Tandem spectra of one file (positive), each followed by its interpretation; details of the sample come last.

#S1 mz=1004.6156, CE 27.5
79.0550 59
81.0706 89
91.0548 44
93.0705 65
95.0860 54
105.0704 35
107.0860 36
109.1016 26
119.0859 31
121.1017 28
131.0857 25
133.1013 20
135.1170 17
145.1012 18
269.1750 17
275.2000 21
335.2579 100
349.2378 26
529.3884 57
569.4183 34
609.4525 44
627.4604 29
Small ions: 145.1012 C11H13+, 135.1170 C10H15+, 133.1013 C10H13+, 131.0857 C10H11+, 121.1017 C9H13+, 119.0859 C9H11+, 109.1016 C8H13+, 107.0860 C8H11+, 105.0704 C8H9+, 95.0860 C7H11+, 93.0705 C7H9+, 91.0548 C7H7+, 81.0706 C6H9+. Commonly read as 91.0548 (benzyl or tropylium), though other structures fit. No formula scored well. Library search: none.

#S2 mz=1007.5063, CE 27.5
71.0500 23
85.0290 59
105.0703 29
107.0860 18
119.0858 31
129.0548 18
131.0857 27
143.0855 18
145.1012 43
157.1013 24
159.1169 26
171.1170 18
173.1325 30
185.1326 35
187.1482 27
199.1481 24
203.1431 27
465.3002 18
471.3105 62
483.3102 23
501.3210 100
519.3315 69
Ion C48H79O22+, likely [M+H]+ of C48H78O22; structure open. Likely class: Prenol lipids. (p = 0.75).
Chance of each structure for C48H78O22 [M+H]+: Aesculuside B, CC1(C)CC2C3=CCC4C5(C)CCC(OC6OC(C(=O)O)C(OC7OC(CO)C(O)C(O)C7O)C(O)C6OC6OC(CO)C(O)C(O)C6O)C(C)(CO)C5CCC4(C)C3(C)CC(O)C2(CO)C(O)C1O, p=0.14; CC1(C)CCC2(C(=O)O)C(O)CC3(C)C(=CCC4C5(C)CC(O)C(OC6OC(COC7OC(COC8OC(CO)C(O)C(O)C8O)C(O)C(O)C7O)C(O)C(O)C6O)C(CO)(CO)C5CCC43C)C2C1, p=0.05; other, p=0.81
Peak assignments: 71.0500 C4H7O+; 85.0290 C4H5O2+; 105.0703 C8H9+; 107.0860 C8H11+; 119.0858 C9H11+; 129.0548 C6H9O3+; 131.0857 C10H11+; 143.0855 C11H11+; 145.1012 C11H13+; 157.1013 C12H13+; 159.1169 C12H15+; 171.1170 C13H15+; 173.1325 C13H17+; 185.1326 C14H17+; 187.1482 C14H19+; 199.1481 C15H19+; 203.1431 C14H19O+; 465.3002 C30H41O4+; 471.3105 C29H43O5+; 483.3102 C30H43O5+; 501.3210 C30H45O6+; 519.3315 C30H47O7+

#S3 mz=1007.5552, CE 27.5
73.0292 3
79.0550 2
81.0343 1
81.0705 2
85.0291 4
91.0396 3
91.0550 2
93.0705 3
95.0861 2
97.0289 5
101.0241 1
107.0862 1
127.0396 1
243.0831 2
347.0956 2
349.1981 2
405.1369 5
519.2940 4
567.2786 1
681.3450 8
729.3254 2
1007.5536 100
Best ion formula, uncertain: C51H84NaO18+. (p = 0.63).
Peak assignments: 73.0292 C3H5O2+; 79.0550 C6H7+; 81.0343 C5H5O+; 81.0705 C6H9+; 85.0291 C4H5O2+; 91.0396 C3H7O3+; 91.0550 C7H7+; 93.0705 C7H9+; 95.0861 C7H11+; 97.0289 C5H5O2+; 101.0241 C4H5O3+; 107.0862 C8H11+; 127.0396 C6H7O3+; 347.0956 C12H20NaO10+; 405.1369 C15H26NaO11+; 519.2940 C27H44NaO8+; 567.2786 C27H44NaO11+; 1007.5536 C51H84NaO18+ (precursor)

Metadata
Source given for the study: Platycodon grandiflorus
MS platform: Q Exactive
Data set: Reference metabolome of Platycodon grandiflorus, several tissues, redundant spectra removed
